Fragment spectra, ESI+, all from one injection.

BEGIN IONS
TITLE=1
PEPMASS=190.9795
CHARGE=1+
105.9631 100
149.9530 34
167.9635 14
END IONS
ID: Likely inorganic or metal-containing ion. tR 0.6 min.

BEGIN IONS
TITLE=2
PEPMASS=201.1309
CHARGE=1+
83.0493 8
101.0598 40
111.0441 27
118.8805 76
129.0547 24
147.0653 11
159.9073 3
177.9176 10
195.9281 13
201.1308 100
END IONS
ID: Low-mass fragments fit 83.0493 C5H7O+. tR 0.7 min.

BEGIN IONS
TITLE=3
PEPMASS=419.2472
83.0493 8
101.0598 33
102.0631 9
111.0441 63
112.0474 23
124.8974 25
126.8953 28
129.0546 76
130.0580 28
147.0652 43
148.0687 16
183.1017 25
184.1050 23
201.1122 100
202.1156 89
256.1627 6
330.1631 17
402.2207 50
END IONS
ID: C20H36NO8+; most likely C20H32O8 as [M+NH4]+. No structure assigned. The selected precursor is its M+1 isotope peak. tR 0.7 min.

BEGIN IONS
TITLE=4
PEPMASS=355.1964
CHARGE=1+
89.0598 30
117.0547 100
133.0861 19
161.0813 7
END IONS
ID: Tentatively COC(=O)COCCOCCOCCOCCOCCOCCO (C15H30O9, [M+H]+). Likely class: Carboxylic acids and derivatives. tR 4.1 min.
Peaks:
  89.0598 = C4H9O2+
  117.0547 = C5H9O3+
  133.0861 = C6H13O3+
  161.0813 = C7H13O4+ (C8H18O5 lost)
Structure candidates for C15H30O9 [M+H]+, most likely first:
  0.62 COC(=O)COCCOCCOCCOCCOCCOCCO
  0.38 something else

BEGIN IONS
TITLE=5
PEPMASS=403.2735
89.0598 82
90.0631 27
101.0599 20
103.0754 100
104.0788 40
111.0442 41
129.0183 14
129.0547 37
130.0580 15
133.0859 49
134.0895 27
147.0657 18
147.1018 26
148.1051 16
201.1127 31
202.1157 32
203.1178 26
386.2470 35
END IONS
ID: Likely COCCOCCOCCOCCOCCOCCOCCOCCO (C17H36O9, [M+NH4]+). The selected precursor is its M+1 isotope peak. tR 4.3 min.

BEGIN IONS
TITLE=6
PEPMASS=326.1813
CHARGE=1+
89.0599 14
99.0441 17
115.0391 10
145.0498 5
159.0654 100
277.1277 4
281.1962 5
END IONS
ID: Tentative composition C13H28NO8+. tR 4.3 min.
Peaks:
  89.0599 = C4H9O2+
  99.0441 = C5H7O2+
  115.0391 = C5H7O3+
  145.0498 = C6H9O4+ (C7H19NO4 lost)
  159.0654 = C7H11O4+ (C6H17NO4 lost)
  277.1277 = C12H21O7+ (CH7NO lost)

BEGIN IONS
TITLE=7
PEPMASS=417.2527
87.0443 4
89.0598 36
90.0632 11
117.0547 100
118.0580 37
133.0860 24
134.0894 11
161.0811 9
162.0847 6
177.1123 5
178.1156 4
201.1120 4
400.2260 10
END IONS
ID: C17H38NO10+; most likely C17H34O10 as [M+NH4]+. No structure assigned. The selected precursor is its M+1 isotope peak. tR 4.4 min.

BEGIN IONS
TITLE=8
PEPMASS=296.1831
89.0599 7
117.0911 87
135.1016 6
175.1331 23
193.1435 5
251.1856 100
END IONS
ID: Tentative composition C14H27NNaO4+. This ion alone may not settle the call. tR 4.6 min.
Peaks:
  117.0911 = C6H13O2+ (C8H14NNaO2 lost)
  135.1016 = C6H15O3+ (C8H12NNaO lost)
  175.1331 = C9H19O3+ (C5H8NNaO lost)
  193.1435 = C9H21O4+ (C5H6NNa lost)

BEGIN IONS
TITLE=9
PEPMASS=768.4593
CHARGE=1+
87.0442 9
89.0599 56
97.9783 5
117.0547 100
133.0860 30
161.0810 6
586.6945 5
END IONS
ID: Tentatively COC(=O)COCCOCCOCCOCCOCCOCCOCCOCCOCCOCCOCCOCCOCCOCCOCCO (C33H66O18, [M+NH4]+). Likely class: Carboxylic acids and derivatives. tR 5.7 min.
Peaks:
  87.0442 = C4H7O2+
  89.0599 = C4H9O2+
  117.0547 = C5H9O3+
  133.0860 = C6H13O3+
  161.0810 = C7H13O4+
Structure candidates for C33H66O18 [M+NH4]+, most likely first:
  0.52 COC(=O)COCCOCCOCCOCCOCCOCCOCCOCCOCCOCCOCCOCCOCCOCCOCCO
  0.09 O=C(O)CCOCCOCCOCCOCCOCCOCCOCCOCCOCCOCCOCCOCCOCCOCCOCCO
  0.39 something else

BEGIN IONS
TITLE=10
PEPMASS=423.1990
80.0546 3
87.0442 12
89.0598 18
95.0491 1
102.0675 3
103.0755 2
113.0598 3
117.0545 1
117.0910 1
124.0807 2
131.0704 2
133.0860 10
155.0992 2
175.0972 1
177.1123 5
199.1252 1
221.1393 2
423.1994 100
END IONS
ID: Likely (AA-BD)2 cylic, O=C1CCCCC(=O)OCCCCOC(=O)CCCCC(=O)OCCCCO1 (C20H32O8, [M+Na]+). This ion alone may not settle the call. tR 5.8 min.
Peaks:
  87.0442 = C4H7O2+
  89.0598 = C4H9O2+
  95.0491 = C6H7O+
  103.0755 = C5H11O2+
  113.0598 = C6H9O2+
  117.0545 = C5H9O3+
  117.0910 = C6H13O2+
  131.0704 = C6H11O3+
  133.0860 = C6H13O3+
  175.0972 = C8H15O4+
  177.1123 = C8H17O4+
  221.1393 = C10H21O5+
  423.1994 = C20H32NaO8+ precursor

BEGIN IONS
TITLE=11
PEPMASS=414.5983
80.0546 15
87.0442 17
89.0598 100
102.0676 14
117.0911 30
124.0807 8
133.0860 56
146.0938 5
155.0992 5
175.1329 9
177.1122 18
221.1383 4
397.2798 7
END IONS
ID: Low-mass fragments fit 133.0860 C6H13O3+, 117.0911 C6H13O2+, 89.0598 C4H9O2+, 87.0442 C4H7O2+. Often a marker: 133.0860 (polyethylene glycol unit), 89.0598 (polyethylene glycol unit); isomers are possible. tR 6.0 min.

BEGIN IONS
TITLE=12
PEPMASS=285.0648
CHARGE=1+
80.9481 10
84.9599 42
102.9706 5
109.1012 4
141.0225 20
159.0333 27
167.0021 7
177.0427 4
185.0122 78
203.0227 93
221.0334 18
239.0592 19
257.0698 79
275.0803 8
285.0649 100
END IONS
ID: Likely metal adduct ion. tR 6.1 min.

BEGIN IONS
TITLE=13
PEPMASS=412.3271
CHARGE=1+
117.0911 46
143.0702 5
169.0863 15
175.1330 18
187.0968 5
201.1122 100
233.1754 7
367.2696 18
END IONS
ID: C20H46NO7+; most likely C20H42O7 as [M+NH4]+. No structure assigned. This scan alone may not settle the call. tR 6.4 min.
Peaks:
  117.0911 = C6H13O2+
  143.0702 = C7H11O3+
  169.0863 = C9H13O3+
  175.1330 = C9H19O3+
  187.0968 = C9H15O4+
  201.1122 = C10H17O4+
  367.2696 = C18H39O7+ (C2H7N lost)

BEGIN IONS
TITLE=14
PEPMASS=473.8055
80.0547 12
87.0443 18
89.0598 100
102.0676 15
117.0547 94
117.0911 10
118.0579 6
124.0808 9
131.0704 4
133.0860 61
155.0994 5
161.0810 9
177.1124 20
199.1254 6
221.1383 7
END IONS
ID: Low-mass fragments fit 161.0810 C7H13O4+, 133.0860 C6H13O3+, 117.0911 C6H13O2+, 117.0547 C5H9O3+, 89.0598 C4H9O2+, 87.0443 C4H7O2+. Often a marker: 133.0860 (polyethylene glycol unit), 89.0598 (polyethylene glycol unit); isomers are possible. tR 6.6 min.

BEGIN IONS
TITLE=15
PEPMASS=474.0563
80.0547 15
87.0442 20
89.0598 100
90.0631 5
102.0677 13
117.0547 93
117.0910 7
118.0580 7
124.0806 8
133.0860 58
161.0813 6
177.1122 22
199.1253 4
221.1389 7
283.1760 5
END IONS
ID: Low-mass fragments fit 161.0813 C7H13O4+, 133.0860 C6H13O3+, 117.0910 C6H13O2+, 117.0547 C5H9O3+, 89.0598 C4H9O2+, 87.0442 C4H7O2+. Often a marker: 133.0860 (polyethylene glycol unit), 89.0598 (polyethylene glycol unit); isomers are possible. Candidate ion formulas, none certain: C14H22NO13P2+, score 0.13. tR 6.6 min.

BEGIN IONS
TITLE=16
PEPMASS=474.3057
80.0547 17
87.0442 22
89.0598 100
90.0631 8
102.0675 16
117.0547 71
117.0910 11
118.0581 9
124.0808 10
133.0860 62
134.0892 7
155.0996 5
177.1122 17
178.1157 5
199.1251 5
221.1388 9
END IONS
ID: Low-mass fragments fit 133.0860 C6H13O3+, 117.0910 C6H13O2+, 117.0547 C5H9O3+, 89.0598 C4H9O2+, 87.0442 C4H7O2+. Often a marker: 133.0860 (polyethylene glycol unit), 89.0598 (polyethylene glycol unit); isomers are possible. Candidate ion formulas, none certain: C24H44NO8+, score 0.26. tR 6.6 min.

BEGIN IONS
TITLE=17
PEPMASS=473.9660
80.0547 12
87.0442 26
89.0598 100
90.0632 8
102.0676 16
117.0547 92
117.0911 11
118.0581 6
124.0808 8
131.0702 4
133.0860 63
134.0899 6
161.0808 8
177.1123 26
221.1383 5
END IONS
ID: Low-mass fragments fit 161.0808 C7H13O4+, 133.0860 C6H13O3+, 117.0911 C6H13O2+, 117.0547 C5H9O3+, 89.0598 C4H9O2+, 87.0442 C4H7O2+. Often a marker: 133.0860 (polyethylene glycol unit), 89.0598 (polyethylene glycol unit); isomers are possible. tR 6.7 min.

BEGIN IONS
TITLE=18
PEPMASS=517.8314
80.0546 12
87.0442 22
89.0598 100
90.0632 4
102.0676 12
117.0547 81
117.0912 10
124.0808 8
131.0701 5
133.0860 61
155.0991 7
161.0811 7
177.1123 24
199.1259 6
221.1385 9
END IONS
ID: Low-mass fragments fit 161.0811 C7H13O4+, 133.0860 C6H13O3+, 117.0912 C6H13O2+, 117.0547 C5H9O3+, 89.0598 C4H9O2+, 87.0442 C4H7O2+. Often a marker: 133.0860 (polyethylene glycol unit), 89.0598 (polyethylene glycol unit); isomers are possible. tR 6.8 min.

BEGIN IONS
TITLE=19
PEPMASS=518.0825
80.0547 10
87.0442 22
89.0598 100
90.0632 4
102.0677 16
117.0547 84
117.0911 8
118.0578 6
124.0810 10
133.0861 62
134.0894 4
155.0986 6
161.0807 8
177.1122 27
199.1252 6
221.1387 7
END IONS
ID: Low-mass fragments fit 161.0807 C7H13O4+, 133.0861 C6H13O3+, 117.0911 C6H13O2+, 117.0547 C5H9O3+, 89.0598 C4H9O2+, 87.0442 C4H7O2+. Often a marker: 133.0861 (polyethylene glycol unit), 89.0598 (polyethylene glycol unit); isomers are possible. Candidate ion formulas, none certain: C21H22NNaO11P+, score 0.16; C16H26NO14P2+, score 0.16. tR 6.8 min.

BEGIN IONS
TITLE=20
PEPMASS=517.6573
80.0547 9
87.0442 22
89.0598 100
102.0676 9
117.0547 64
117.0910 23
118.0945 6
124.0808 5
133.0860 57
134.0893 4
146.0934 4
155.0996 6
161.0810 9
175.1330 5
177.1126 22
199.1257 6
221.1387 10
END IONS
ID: Low-mass fragments fit 161.0810 C7H13O4+, 133.0860 C6H13O3+, 117.0910 C6H13O2+, 117.0547 C5H9O3+, 89.0598 C4H9O2+, 87.0442 C4H7O2+. Often a marker: 133.0860 (polyethylene glycol unit), 89.0598 (polyethylene glycol unit); isomers are possible. tR 6.8 min.

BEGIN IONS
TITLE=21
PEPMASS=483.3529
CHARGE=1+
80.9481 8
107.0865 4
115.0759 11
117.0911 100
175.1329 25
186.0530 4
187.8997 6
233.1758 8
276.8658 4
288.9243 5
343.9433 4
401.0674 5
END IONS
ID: Tentatively PPG (8), CC(O)COC(C)COC(C)COC(C)COC(C)COC(C)COC(C)COC(C)CO (C24H50O9, [M+H]+). tR 8.0 min.
Peaks:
  107.0865 = C8H11+
  115.0759 = C6H11O2+
  117.0911 = C6H13O2+
  175.1329 = C9H19O3+
  233.1758 = C12H25O4+
Structure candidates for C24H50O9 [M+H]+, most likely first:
  0.60 PPG (8), CC(O)COC(C)COC(C)COC(C)COC(C)COC(C)COC(C)COC(C)CO
  0.06 CC(O)COC(C)COC(C)COC(C)COCC(C)OCC(C)OCC(C)OCC(C)O
  0.06 OCCCOCCCOCCCOCCCOCCCOCCCOCCCOCCCO
  0.28 something else

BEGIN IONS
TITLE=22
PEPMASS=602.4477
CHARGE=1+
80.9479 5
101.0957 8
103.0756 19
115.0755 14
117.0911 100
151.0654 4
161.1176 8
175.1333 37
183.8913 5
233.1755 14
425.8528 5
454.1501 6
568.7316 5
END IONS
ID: C29H64NO11+; most likely C29H60O11 as [M+NH4]+. No structure assigned. tR 8.6 min.
Peaks:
  101.0957 = C6H13O+
  103.0756 = C5H11O2+
  115.0755 = C6H11O2+
  117.0911 = C6H13O2+
  161.1176 = C8H17O3+
  175.1333 = C9H19O3+
  233.1755 = C12H25O4+
Structure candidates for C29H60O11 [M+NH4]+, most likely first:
  0.13 CC(O)COC(C)COC(C)COC(C)COC(C)COC(C)COC(C)COC(C)COC(C)COCCO (in silico)
  0.07 CC(CO)OCC(C)OCC(C)OCC(C)OCC(C)OCC(C)OCC(C)OCC(C)OCC(C)OCCO (in silico)
  0.06 CCOCC(O)COC(C)COC(C)COC(C)COC(C)COC(C)COC(C)COC(C)COC(C)CO
  0.74 something else

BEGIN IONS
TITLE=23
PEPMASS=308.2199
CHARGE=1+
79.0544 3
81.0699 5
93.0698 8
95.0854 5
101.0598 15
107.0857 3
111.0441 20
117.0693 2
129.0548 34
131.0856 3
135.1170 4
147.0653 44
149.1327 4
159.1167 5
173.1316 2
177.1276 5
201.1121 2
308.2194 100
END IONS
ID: C16H31NNaO3+; most likely C16H31NO3 as [M+Na]+. No structure assigned. This ion alone may not settle the call. tR 9.3 min.
Peaks:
  79.0544 = C6H7+
  81.0699 = C6H9+
  93.0698 = C7H9+
  95.0854 = C7H11+
  101.0598 = C5H9O2+
  107.0857 = C8H11+
  111.0441 = C6H7O2+ (C10H24NNaO lost)
  117.0693 = C9H9+ (C7H22NNaO3 lost)
  129.0548 = C6H9O3+ (C10H22NNa lost)
  131.0856 = C10H11+ (C6H20NNaO3 lost)
  135.1170 = C10H15+ (C6H16NNaO3 lost)
  149.1327 = C11H17+ (C5H14NNaO3 lost)
  159.1167 = C12H15+ (C4H16NNaO3 lost)
  308.2194 = C16H31NNaO3+ precursor

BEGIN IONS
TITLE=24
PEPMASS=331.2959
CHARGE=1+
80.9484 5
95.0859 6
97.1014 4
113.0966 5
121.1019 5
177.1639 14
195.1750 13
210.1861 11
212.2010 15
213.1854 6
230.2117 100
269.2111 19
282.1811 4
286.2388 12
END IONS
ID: Mass differences fit C2H7N to 286.2388. Low-mass fragments fit 113.0966 C7H13O+, 95.0859 C7H11+. Candidate ion formulas, none certain: C18H39N2O3+, score 0.44. tR 9.3 min.

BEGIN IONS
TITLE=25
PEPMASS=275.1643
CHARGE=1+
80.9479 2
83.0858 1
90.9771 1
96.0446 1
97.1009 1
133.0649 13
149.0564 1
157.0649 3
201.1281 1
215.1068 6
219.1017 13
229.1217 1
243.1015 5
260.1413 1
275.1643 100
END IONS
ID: C17H23O3+; most likely C17H22O3 as [M+H]+. No structure assigned. tR 9.6 min.
Peaks:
  83.0858 = C6H11+ (C11H12O3 lost)
  97.1009 = C7H13+ (C10H10O3 lost)
  133.0649 = C9H9O+ (C8H14O2 lost)
  157.0649 = C11H9O+ (C6H14O2 lost)
  201.1281 = C14H17O+ (C3H6O2 lost)
  215.1068 = C14H15O2+ (C3H8O lost)
  219.1017 = C13H15O3+ (C4H8 lost)
  229.1217 = C15H17O2+ (C2H6O lost)
  260.1413 = C16H20O3+•
  275.1643 = C17H23O3+ precursor
Structure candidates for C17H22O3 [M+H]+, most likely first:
  0.27 Podocarpic acid, CC1(C(=O)O)CCCC2(C)c3cc(O)ccc3CCC12
  0.73 something else

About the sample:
Source given for the study: environmental samples
MS platform: Q Exactive
Preparation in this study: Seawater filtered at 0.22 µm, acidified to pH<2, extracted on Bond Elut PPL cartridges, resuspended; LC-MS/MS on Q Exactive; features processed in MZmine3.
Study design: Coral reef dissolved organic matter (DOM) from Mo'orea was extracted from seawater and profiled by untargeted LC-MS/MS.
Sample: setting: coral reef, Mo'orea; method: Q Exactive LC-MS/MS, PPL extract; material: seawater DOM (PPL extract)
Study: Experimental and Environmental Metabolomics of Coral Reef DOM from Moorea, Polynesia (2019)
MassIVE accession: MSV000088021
